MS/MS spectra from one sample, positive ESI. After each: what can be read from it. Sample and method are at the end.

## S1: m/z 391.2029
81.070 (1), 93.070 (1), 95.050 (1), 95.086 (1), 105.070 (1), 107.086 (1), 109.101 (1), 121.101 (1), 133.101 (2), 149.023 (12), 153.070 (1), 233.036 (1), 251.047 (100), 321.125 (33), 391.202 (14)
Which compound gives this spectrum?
Likely formula C22H31O4P ([M+H]+, ion C22H32O4P+). (p = 0.99). Retention time: 10.4 min.
Possible structures for C22H31O4P [M+H]+ (probability): bis[4-(2-methylbutan-2-yl)phenyl] hydrogen phosphate, CCC(C)(C)c1ccc(OP(=O)(O)Oc2ccc(C(C)(C)CC)cc2)cc1 0.11; other 0.89

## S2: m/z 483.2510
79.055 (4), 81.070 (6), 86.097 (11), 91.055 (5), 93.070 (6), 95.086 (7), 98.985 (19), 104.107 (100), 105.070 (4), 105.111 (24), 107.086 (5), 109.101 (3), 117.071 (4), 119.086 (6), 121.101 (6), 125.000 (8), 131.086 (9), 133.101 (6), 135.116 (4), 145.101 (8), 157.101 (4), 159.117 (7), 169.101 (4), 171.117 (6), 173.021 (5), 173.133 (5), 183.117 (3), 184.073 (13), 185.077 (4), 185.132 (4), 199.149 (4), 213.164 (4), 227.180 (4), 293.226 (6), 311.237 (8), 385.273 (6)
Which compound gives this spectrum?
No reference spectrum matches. No formula scored well. Low-mass fragments fit 131.086 C10H11+, 104.107 C5H14NO+, 86.097 C5H12N+. Retention time: 10.5 min.

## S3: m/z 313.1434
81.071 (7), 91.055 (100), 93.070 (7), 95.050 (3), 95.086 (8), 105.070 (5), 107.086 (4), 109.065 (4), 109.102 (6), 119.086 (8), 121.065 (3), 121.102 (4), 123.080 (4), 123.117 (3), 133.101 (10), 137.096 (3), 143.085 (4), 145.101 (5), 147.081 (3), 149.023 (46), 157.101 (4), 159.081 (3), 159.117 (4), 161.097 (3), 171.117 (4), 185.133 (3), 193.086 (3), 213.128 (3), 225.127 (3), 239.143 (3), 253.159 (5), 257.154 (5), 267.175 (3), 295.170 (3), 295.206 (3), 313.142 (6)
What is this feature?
Likely Benzyl butyl phthalate, CCCCOC(=O)c1ccccc1C(=O)OCc1ccccc1 or a close isomer (C19H20O4, [M+H]+). (p = 0.80). Retention time: 10.5 min.
Possible structures for C19H20O4 [M+H]+ (probability): Benzyl butyl phthalate, CCCCOC(=O)c1ccccc1C(=O)OCc1ccccc1 0.27; Neopentyl glycol dibenzoate, CC(C)(COC(=O)c1ccccc1)COC(=O)c1ccccc1 0.11; other 0.62

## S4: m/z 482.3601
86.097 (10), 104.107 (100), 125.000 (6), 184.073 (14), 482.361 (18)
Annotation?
Probably LPC O-16:0, C24H52NO6P, as [M+H]+. (p = 0.84). Retention time: 10.4 min.

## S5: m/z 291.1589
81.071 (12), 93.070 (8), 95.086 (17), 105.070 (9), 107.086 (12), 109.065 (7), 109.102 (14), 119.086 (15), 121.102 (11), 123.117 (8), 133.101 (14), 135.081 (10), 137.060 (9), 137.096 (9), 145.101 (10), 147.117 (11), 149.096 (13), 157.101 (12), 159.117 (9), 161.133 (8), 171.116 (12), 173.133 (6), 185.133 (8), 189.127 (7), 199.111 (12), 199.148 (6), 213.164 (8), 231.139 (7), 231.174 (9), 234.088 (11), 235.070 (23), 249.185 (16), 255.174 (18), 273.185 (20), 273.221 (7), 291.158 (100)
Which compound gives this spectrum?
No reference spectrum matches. No formula scored well. Mass differences fit C2H4O2 to 231.139, C5H8O4 to 159.117. Low-mass fragments fit 119.086 C9H11+, 109.102 C8H13+, 95.086 C7H11+. Retention time: 10.5 min.

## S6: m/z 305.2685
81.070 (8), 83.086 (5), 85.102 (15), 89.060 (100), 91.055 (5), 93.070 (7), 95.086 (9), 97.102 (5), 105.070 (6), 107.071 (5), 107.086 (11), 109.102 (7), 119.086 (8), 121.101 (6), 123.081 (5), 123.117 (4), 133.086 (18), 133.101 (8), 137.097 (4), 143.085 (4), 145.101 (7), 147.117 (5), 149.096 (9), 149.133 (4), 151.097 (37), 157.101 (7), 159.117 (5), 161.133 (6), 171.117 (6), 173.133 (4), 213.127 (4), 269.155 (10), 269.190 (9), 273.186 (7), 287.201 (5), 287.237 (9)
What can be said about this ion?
Tentatively 2-[2-(2-undecoxyethoxy)ethoxy]ethanol, CCCCCCCCCCCOCCOCCOCCO or a related isomer (C17H36O4, [M+H]+). (p = 0.64). Retention time: 10.7 min.
Possible structures for C17H36O4 [M+H]+ (probability): 2-[2-(2-undecoxyethoxy)ethoxy]ethanol, CCCCCCCCCCCOCCOCCOCCO 0.64; 2-[2-[2-(8-methyldecoxy)ethoxy]ethoxy]ethanol, CCC(C)CCCCCCCOCCOCCOCCO 0.03; other 0.33

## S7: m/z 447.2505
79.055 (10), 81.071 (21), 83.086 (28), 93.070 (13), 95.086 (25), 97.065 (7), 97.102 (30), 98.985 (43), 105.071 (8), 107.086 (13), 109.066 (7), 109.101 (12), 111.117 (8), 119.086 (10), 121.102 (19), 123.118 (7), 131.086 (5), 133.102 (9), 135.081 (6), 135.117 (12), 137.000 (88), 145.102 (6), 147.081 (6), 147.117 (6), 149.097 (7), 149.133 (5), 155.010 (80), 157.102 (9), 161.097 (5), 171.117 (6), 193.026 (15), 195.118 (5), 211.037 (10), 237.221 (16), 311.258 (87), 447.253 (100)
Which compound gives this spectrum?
Ion formula probably C22H40O7P+. Likely class: Glycerophospholipids. (p = 0.78). Retention time: 10.5 min.

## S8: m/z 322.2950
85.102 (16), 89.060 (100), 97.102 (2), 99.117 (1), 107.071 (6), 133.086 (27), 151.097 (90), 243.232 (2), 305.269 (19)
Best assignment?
Tentatively 2-[2-(2-undecoxyethoxy)ethoxy]ethanol, CCCCCCCCCCCOCCOCCOCCO or a related isomer (C17H36O4, [M+NH4]+). Likely class: Organooxygen compounds. (p = 0.69). Retention time: 10.7 min.
Possible structures for C17H36O4 [M+NH4]+ (probability): 2-[2-(2-undecoxyethoxy)ethoxy]ethanol, CCCCCCCCCCCOCCOCCOCCO 0.69; 2-[2-[2-(9-methyldecoxy)ethoxy]ethoxy]ethanol, CC(C)CCCCCCCCOCCOCCOCCO 0.07; other 0.24

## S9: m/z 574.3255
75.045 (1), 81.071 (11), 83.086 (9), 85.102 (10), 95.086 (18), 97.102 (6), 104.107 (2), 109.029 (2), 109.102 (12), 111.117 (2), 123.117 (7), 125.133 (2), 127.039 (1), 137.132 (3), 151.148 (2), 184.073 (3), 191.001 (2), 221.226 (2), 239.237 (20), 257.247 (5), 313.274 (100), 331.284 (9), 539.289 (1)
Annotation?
Ion formula C25H52NO11S+; adduct and structure open. Retention time: 10.6 min.

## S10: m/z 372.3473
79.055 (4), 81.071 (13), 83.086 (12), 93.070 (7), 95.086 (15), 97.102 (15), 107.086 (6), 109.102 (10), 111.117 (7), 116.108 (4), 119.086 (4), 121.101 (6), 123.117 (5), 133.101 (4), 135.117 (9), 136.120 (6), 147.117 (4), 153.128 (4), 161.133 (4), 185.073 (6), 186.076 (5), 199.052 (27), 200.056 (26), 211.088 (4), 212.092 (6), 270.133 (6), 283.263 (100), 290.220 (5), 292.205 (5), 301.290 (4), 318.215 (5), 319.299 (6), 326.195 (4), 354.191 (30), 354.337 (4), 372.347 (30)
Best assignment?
Ion formula probably C22H46NO3+. (p = 0.79). Retention time: 10.5 min.

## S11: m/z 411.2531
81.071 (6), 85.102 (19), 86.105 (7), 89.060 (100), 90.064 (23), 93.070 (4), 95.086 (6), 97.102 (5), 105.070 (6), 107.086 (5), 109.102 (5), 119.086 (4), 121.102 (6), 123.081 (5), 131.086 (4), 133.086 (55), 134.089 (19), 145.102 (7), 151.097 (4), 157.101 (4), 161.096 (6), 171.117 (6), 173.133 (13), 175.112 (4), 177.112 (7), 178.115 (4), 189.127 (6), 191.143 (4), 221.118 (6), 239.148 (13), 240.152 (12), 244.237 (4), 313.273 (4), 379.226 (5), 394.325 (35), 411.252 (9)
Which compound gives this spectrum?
Ion formula C26H35O4+; adduct and structure open. A better scan would help confirm this. (p = 0.92). Retention time: 10.6 min.

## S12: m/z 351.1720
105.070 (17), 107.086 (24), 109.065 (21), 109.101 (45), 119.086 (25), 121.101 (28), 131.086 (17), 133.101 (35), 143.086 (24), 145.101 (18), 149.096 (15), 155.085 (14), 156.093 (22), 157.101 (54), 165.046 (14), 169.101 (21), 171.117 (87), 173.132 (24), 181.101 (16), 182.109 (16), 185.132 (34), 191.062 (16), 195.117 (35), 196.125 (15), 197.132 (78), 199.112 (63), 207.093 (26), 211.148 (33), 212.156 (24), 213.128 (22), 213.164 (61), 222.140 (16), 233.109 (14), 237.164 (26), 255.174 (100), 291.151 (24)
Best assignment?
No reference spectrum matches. No formula scored well. Low-mass fragments fit 119.086 C9H11+, 109.101 C8H13+, 107.086 C8H11+. Retention time: 10.6 min.

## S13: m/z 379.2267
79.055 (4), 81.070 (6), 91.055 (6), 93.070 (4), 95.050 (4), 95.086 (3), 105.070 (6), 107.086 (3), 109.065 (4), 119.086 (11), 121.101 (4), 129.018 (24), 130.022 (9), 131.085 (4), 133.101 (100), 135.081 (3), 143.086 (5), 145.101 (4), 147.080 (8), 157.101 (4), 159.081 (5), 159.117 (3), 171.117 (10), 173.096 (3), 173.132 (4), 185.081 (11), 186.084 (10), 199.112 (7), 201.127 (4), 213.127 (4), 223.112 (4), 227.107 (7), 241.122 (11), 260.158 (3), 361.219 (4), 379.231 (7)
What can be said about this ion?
Ion formula probably C25H31O3+. (p = 0.59). Retention time: 10.5 min.

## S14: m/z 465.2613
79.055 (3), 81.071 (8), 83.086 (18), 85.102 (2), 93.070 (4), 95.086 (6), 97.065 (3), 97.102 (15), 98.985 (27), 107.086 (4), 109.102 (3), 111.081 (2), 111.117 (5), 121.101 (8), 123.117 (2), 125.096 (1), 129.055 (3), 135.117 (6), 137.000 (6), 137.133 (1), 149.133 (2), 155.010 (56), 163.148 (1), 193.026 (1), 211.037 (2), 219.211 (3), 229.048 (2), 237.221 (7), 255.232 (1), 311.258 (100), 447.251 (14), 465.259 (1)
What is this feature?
Ion formula probably C22H42O8P+. (p = 0.81). Retention time: 10.5 min.

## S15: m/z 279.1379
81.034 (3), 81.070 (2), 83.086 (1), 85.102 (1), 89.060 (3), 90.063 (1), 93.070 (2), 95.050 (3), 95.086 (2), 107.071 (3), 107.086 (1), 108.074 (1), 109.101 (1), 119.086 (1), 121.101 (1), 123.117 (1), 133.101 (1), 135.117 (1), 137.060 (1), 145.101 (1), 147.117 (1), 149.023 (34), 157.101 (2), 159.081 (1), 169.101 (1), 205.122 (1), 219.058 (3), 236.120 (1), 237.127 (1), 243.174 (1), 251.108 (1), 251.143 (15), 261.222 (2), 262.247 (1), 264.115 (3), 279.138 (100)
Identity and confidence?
Ion formula probably C19H19O2+. Retention time: 10.6 min.

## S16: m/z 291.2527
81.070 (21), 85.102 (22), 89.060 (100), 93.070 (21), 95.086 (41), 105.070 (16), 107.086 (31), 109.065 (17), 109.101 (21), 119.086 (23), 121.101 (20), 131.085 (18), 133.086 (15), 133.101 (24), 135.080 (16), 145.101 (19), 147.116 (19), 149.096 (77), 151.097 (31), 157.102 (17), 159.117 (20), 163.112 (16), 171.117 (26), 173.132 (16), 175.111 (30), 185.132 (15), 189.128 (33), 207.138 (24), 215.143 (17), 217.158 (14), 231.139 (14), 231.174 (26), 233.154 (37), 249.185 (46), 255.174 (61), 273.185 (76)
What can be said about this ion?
Tentatively 2-[2-(2-decoxyethoxy)ethoxy]ethanol, CCCCCCCCCCOCCOCCOCCO or a related isomer (C16H34O4, [M+H]+). Retention time: 10.4 min.

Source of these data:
Source given for the study: environmental samples
Instrument: Q Exactive
Preparation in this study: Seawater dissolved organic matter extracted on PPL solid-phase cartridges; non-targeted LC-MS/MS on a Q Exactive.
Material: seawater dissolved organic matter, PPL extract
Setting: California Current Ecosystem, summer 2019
Extract: PPL solid-phase extraction
Dataset: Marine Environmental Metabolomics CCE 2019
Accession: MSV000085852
